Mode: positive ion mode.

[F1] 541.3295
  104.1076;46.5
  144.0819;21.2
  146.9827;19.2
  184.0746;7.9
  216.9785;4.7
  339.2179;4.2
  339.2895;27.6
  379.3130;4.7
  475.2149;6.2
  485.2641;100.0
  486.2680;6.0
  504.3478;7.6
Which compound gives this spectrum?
Fragments with one fitting formula: 144.0819 C10H10N+, 104.1076 C5H14NO+. Commonly read as 104.1076 (choline), though other structures fit. No formula scored well. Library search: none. RT 7.5 min.

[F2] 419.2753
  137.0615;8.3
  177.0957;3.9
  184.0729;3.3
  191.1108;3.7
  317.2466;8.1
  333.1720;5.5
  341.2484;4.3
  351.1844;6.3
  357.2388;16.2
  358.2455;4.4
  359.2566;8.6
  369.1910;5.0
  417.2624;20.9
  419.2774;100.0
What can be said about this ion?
Tentative composition C23H40NaO5+. This scan alone may not settle the call. RT 7.7 min.

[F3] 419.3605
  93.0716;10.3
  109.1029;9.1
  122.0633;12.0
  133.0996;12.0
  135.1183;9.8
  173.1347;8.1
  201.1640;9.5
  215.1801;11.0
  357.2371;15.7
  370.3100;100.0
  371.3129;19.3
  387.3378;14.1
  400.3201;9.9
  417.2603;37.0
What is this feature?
Neutral losses: CH4O to 387.3378. Fragments with one fitting formula: 173.1347 C13H17+, 135.1183 C10H15+, 109.1029 C8H13+. No formula scored well. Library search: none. RT 7.9 min.

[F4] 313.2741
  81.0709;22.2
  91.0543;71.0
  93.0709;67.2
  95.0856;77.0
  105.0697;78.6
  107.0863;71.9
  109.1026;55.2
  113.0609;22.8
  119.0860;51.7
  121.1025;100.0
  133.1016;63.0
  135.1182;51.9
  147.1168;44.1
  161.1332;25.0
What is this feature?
Ion C19H37O3+, likely [M+H]+ of C19H36O3; structure open. (p = 0.75). RT 7.8 min.
Peak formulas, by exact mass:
  m/z 81.0709 C6H9+
  m/z 91.0543 C7H7+
  m/z 93.0709 C7H9+
  m/z 95.0856 C7H11+
  m/z 105.0697 C8H9+
  m/z 107.0863 C8H11+
  m/z 109.1026 C8H13+
  m/z 113.0609 C6H9O2+
  m/z 119.0860 C9H11+
  m/z 121.1025 C9H13+
  m/z 133.1016 C10H13+
  m/z 135.1182 C10H15+
  m/z 147.1168 C11H15+
  m/z 161.1332 C12H17+

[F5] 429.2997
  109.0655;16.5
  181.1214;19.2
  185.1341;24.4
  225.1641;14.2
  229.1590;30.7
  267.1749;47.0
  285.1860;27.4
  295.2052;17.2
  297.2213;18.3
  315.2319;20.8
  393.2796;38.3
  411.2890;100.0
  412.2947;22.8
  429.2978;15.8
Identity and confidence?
Ion C27H41O4+, likely [M+H]+ of C27H40O4; structure open. (p = 0.90). RT 7.5 min.
Peak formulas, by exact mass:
  m/z 109.0655 C7H9O+
  m/z 185.1341 C14H17+
  m/z 225.1641 C17H21+
  m/z 229.1590 C16H21O+
  m/z 267.1749 C19H23O+
  m/z 285.1860 C19H25O2+
  m/z 297.2213 C21H29O+
  m/z 315.2319 C21H31O2+
  m/z 393.2796 C27H37O2+ (loss of 2 H2O)
  m/z 411.2890 C27H39O3+ (loss of H2O)
  m/z 429.2978 C27H41O4+ precursor

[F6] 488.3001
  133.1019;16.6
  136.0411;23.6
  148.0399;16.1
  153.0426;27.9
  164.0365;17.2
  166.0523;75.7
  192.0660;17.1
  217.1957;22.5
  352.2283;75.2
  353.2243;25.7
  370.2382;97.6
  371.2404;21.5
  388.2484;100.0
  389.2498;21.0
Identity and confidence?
Ion C28H42NO6+, likely [M+H]+ of C28H41NO6; structure open. This scan alone may not settle the call. (p = 0.72). RT 8.1 min.
Peak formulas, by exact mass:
  m/z 133.1019 C10H13+
  m/z 136.0411 C7H6NO2+
  m/z 148.0399 C8H6NO2+
  m/z 153.0426 C7H7NO3+•
  m/z 192.0660 C10H10NO3+
  m/z 217.1957 C16H25+
  m/z 352.2283 C23H30NO2+
  m/z 370.2382 C23H32NO3+
  m/z 388.2484 C23H34NO4+

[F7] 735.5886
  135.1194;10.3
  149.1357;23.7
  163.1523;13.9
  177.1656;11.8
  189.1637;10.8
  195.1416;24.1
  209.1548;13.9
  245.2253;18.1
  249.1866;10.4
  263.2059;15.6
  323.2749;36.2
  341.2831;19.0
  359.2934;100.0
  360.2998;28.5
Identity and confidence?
No formula scored well. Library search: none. RT 8.2 min.

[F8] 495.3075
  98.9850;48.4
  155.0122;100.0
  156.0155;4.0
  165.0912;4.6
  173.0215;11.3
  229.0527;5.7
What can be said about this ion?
Ion C24H48O8P+, likely [M+H]+ of C24H47O8P; structure open. (p = 0.96). RT 7.9 min.
Peak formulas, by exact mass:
  m/z 98.9850 H4O4P+
  m/z 155.0122 C3H8O5P+
  m/z 165.0912 C10H13O2+
  m/z 173.0215 C3H10O6P+

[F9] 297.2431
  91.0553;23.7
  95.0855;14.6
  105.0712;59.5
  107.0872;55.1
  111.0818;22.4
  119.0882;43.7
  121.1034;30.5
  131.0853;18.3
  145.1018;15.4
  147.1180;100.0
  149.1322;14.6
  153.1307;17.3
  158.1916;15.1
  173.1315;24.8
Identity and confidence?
Ion C18H33O3+, likely [M+H]+ of C18H32O3; structure open. (p = 0.77). RT 8.2 min.
Peak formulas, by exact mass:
  m/z 91.0553 C7H7+
  m/z 95.0855 C7H11+
  m/z 105.0712 C8H9+
  m/z 107.0872 C8H11+
  m/z 111.0818 C7H11O+
  m/z 131.0853 C10H11+
  m/z 145.1018 C11H13+
  m/z 147.1180 C11H15+

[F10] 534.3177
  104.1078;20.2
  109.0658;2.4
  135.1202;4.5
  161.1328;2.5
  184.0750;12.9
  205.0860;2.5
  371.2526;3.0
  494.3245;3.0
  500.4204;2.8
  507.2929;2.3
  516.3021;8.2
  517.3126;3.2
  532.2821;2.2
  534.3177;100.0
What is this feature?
Fragments with one fitting formula: 161.1328 C12H17+, 109.0658 C7H9O+, 104.1078 C5H14NO+. Commonly read as 104.1078 (choline), though other structures fit. No formula scored well. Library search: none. RT 8.2 min.

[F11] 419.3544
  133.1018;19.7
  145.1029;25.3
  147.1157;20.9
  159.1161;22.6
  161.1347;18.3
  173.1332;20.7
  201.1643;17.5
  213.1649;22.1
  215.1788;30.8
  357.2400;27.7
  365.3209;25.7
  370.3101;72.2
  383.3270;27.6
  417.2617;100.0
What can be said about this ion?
The ion is C27H47O3+. This scan alone may not settle the call. RT 7.9 min.

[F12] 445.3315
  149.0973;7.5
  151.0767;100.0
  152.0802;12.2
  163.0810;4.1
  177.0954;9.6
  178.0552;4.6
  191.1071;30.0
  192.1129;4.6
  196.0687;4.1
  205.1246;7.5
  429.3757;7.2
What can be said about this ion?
Ion C28H45O4+, likely [M+H]+ of C28H44O4; structure open. Likely class: Prenol lipids. (p = 0.86). RT 7.7 min.
Peak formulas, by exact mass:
  m/z 149.0973 C10H13O+
  m/z 151.0767 C9H11O2+
  m/z 191.1071 C12H15O2+
  m/z 205.1246 C13H17O2+

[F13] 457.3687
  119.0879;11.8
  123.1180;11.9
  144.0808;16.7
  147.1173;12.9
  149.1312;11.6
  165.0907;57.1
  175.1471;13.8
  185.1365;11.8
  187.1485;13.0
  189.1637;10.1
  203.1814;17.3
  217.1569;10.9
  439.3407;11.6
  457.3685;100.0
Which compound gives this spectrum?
The ion is C30H49O3+. RT 7.9 min.

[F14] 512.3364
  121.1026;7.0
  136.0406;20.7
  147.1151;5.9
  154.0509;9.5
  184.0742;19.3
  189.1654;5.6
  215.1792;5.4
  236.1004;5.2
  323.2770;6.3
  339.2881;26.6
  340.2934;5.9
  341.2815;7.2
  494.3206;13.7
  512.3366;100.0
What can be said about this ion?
Fragments with one fitting formula: 121.1026 C9H13+. No formula scored well. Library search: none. RT 7.7 min.

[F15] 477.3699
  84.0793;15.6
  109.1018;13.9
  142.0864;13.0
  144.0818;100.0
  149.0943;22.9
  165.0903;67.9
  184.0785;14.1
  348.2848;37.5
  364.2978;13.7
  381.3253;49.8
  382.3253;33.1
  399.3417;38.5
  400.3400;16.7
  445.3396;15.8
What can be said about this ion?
Fragments with one fitting formula: 144.0818 C10H10N+, 109.1018 C8H13+. No formula scored well. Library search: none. RT 7.6 min.

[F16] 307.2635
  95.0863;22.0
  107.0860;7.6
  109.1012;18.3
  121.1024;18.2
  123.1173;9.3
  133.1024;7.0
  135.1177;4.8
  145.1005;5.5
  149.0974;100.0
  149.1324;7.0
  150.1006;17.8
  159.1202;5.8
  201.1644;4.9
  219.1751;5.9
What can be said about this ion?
A weak lead: FA 20:3, C20H34O2, [M+H]+. (p = 0.64). RT 8.1 min.
Peak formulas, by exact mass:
  m/z 95.0863 C7H11+
  m/z 107.0860 C8H11+
  m/z 109.1012 C8H13+
  m/z 121.1024 C9H13+
  m/z 123.1173 C9H15+
  m/z 133.1024 C10H13+
  m/z 135.1177 C10H15+
  m/z 149.0974 C10H13O+
  m/z 149.1324 C11H17+
  m/z 219.1751 C15H23O+ (loss of C5H12O)

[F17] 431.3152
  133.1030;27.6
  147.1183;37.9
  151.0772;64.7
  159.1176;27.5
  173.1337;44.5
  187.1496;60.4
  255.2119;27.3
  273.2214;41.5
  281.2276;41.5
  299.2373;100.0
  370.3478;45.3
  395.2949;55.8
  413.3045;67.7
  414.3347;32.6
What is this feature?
Likely Hecogenin, CC1CCC2(OC1)OC1CC3C4CCC5CC(O)CCC5(C)C4CC(=O)C3(C)C1C2C or a close isomer (C27H42O4, [M+H]+). (p = 0.85). RT 8.1 min.
Candidates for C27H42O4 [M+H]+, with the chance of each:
  34% Hecogenin, CC1CCC2(OC1)OC1CC3C4CCC5CC(O)CCC5(C)C4CC(=O)C3(C)C1C2C
  6% CC1CCC2(OC1)OC1C(O)C3C4CCC5CCCCC5(C)C4CC(=O)C3(C)C1C2C
  4% CC1CCC2(OC1)OC1CC3C4CCC5CCCC(O)C5(C)C4CC(=O)C3(C)C1C2C
  4% CC1=C(CCC(C)CO)OC2CC3C4CCC5CC(O)CCC5(C)C4CC(=O)C3(C)C12
  52% not listed
Peak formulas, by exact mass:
  m/z 133.1030 C10H13+
  m/z 147.1183 C11H15+
  m/z 151.0772 C9H11O2+
  m/z 159.1176 C12H15+
  m/z 173.1337 C13H17+
  m/z 187.1496 C14H19+
  m/z 255.2119 C19H27+
  m/z 273.2214 C19H29O+
  m/z 281.2276 C21H29+
  m/z 299.2373 C21H31O+
  m/z 395.2949 C27H39O2+ (loss of 2 H2O)

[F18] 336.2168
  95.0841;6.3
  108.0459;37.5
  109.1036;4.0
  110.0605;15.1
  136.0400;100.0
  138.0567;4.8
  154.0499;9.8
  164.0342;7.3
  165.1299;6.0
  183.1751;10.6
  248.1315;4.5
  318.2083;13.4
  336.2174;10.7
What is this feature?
[M+H]+ of C19H29NO4; a weak lead is 5-(dodecanoylamino)-2-hydroxybenzoic acid, CCCCCCCCCCCC(=O)Nc1ccc(O)c(C(=O)O)c1 or something close to it. (p = 0.62). RT 8.0 min.
Candidates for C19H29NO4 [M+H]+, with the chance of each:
  62% 5-(dodecanoylamino)-2-hydroxybenzoic acid, CCCCCCCCCCCC(=O)Nc1ccc(O)c(C(=O)O)c1
  38% not listed
Peak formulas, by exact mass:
  m/z 108.0459 C6H6NO+
  m/z 110.0605 C6H8NO+
  m/z 136.0400 C7H6NO2+
  m/z 138.0567 C7H8NO2+
  m/z 154.0499 C7H8NO3+
  m/z 164.0342 C8H6NO3+
  m/z 183.1751 C12H23O+
  m/z 318.2083 C19H28NO3+ (loss of H2O)
  m/z 336.2174 C19H30NO4+ precursor

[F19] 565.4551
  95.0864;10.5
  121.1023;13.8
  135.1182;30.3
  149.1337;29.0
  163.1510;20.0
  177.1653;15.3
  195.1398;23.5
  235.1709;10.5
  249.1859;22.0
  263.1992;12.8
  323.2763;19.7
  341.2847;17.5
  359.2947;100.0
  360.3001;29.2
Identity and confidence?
Fragments with one fitting formula: 149.1337 C11H17+, 135.1182 C10H15+, 121.1023 C9H13+, 95.0864 C7H11+. No formula scored well. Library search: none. RT 8.1 min.

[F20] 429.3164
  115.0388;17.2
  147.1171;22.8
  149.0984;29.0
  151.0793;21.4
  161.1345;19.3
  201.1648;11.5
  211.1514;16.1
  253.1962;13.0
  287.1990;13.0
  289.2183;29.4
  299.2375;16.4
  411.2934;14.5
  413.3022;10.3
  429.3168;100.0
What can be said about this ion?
Fragments with one fitting formula: 161.1345 C12H17+, 147.1171 C11H15+. No formula scored well. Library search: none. RT 8.2 min.

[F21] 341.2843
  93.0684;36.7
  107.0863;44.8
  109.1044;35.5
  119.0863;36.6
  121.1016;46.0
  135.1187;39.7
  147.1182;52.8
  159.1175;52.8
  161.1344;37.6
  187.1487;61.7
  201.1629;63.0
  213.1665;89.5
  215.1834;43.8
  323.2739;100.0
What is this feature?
Ion C24H37O+, likely [M+H-2H2O]+ of C24H40O3; structure open. (p = 0.79). RT 8.1 min.
Candidates, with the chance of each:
  6% CC(CCC=O)C1CCC2C3C(O)CC4CCCCC4(C)C3CC(O)C12C as [M+H-2H2O]+
  5% CC(CCC=O)C1CCC2C3CCC4CC(=O)CCC4(C)C3CCC12C as [M+H-H2O]+
  4% Lithocholic acid, CC(CCC(=O)O)C1CCC2C3CCC4CC(O)CCC4(C)C3CCC12C as [M+H-2H2O]+
  3% CC(CCC=O)C1CCC2C3CC(O)C4CC(O)CCC4(C)C3CCC12C as [M+H-2H2O]+
  82% not listed
Peak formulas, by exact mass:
  m/z 107.0863 C8H11+
  m/z 119.0863 C9H11+
  m/z 121.1016 C9H13+
  m/z 147.1182 C11H15+
  m/z 159.1175 C12H15+
  m/z 161.1344 C12H17+
  m/z 187.1487 C14H19+
  m/z 213.1665 C16H21+
  m/z 323.2739 C24H35+ (loss of H2O)

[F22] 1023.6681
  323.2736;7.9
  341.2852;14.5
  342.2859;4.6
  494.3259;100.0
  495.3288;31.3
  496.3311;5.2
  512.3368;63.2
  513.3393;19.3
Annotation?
Tentative composition C62H91N2O10+. (p = 0.90). RT 8.2 min.
Peak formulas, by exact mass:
  m/z 323.2736 C24H35+
  m/z 341.2852 C24H37O+

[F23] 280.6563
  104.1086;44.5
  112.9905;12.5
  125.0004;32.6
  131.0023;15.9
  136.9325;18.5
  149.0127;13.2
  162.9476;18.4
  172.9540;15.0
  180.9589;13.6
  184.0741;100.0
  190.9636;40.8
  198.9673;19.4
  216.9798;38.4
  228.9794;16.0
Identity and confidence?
No formula scored well. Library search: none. RT 7.5 min.

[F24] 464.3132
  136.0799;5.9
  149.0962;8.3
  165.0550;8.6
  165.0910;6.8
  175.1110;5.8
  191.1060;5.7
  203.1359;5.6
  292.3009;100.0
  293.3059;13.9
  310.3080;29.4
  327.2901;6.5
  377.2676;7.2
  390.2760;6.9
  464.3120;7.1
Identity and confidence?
Probably LPE O-18:2, C23H46NO6P, as [M+H]+. (p = 0.76). RT 7.7 min.
Peak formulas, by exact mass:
  m/z 149.0962 C10H13O+
  m/z 165.0550 C9H9O3+
  m/z 165.0910 C10H13O2+
  m/z 292.3009 C20H38N+
  m/z 327.2901 C20H39O3+
  m/z 464.3120 C23H47NO6P+ precursor

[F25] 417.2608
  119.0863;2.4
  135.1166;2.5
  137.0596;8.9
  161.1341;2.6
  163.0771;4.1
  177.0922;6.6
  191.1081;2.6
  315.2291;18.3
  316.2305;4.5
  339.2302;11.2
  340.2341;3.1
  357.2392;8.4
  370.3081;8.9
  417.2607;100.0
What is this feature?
Tentative composition C23H38NaO5+. RT 7.8 min.

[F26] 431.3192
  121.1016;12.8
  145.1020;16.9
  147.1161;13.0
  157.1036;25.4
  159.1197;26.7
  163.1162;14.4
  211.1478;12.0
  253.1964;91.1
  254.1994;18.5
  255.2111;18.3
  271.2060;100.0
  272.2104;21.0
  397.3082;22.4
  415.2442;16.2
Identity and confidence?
Fragments with one fitting formula: 145.1020 C11H13+, 121.1016 C9H13+. No formula scored well. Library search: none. RT 7.6 min.

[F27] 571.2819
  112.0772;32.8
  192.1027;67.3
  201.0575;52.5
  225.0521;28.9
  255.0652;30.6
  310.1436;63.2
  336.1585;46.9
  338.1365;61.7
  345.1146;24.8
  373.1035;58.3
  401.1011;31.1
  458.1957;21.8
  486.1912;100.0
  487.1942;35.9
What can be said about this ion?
[M+H]+ of C34H38N2O6; a weak lead is O=C(C1C=CC(c2ccc3c(c2)OCO3)C(C=Cc2ccc3c(c2)OCO3)C1C(=O)N1CCCCC1)N1CCCCC1 or something close to it. (p = 0.51). RT 7.5 min.
Candidates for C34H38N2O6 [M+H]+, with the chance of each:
  16% O=C(C1C=CC(c2ccc3c(c2)OCO3)C(C=Cc2ccc3c(c2)OCO3)C1C(=O)N1CCCCC1)N1CCCCC1
  13% O=C(C1C=CC(c2ccc3c(c2)OCO3)C(C(=O)N2CCCCC2)C1C=Cc1ccc2c(c1)OCO2)N1CCCCC1
  5% Pipercyclobutanamide A(rel), O=C(C=CC1C(C=Cc2ccc3c(c2)OCO3)C(C(=O)N2CCCCC2)C1c1ccc2c(c1)OCO2)N1CCCCC1
  5% O=C(C=CC1C(c2ccc3c(c2)OCO3)C=CC(C(=O)N2CCCCC2)C1c1ccc2c(c1)OCO2)N1CCCCC1
  3% O=C(C1C(C=Cc2ccc3c(c2)OCO3)C(C=Cc2ccc3c(c2)OCO3)C1C(=O)N1CCCCC1)N1CCCCC1
  58% not listed
Peak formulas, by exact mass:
  m/z 112.0772 C6H10NO+
  m/z 192.1027 C11H14NO2+
  m/z 225.0521 C9H9N2O5+
  m/z 255.0652 C15H11O4+
  m/z 336.1585 C18H24O6+•
  m/z 345.1146 C22H17O4+
  m/z 458.1957 C28H28NO5+
  m/z 486.1912 C29H28NO6+ (loss of C5H11N)

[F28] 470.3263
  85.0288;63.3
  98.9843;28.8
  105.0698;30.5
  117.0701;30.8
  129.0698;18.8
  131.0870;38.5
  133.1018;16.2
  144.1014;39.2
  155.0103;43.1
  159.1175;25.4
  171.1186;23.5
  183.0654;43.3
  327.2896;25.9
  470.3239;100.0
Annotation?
Fragments with one fitting formula: 171.1186 C13H15+, 159.1175 C12H15+, 133.1018 C10H13+, 131.0870 C10H11+, 117.0701 C9H9+, 105.0698 C8H9+, 85.0288 C4H5O2+. No formula scored well. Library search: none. RT 7.5 min.

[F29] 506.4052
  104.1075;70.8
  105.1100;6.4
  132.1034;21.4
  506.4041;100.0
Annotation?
Fragments with one fitting formula: 132.1034 C6H14NO2+, 104.1075 C5H14NO+. Commonly read as 104.1075 (choline), though other structures fit. Ranked ion formulas (unconfirmed): C27H56NO7+ (score 0.59, explains 60%). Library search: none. RT 7.6 min.

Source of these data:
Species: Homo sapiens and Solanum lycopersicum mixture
Acquired on: maXis
Study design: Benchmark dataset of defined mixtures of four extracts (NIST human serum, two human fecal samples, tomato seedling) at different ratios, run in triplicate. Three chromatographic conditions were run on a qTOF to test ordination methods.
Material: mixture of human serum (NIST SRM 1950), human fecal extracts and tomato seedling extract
Serum percent: 0
Extract: 70/30 methanol/water, SPE Oasis HLB
Data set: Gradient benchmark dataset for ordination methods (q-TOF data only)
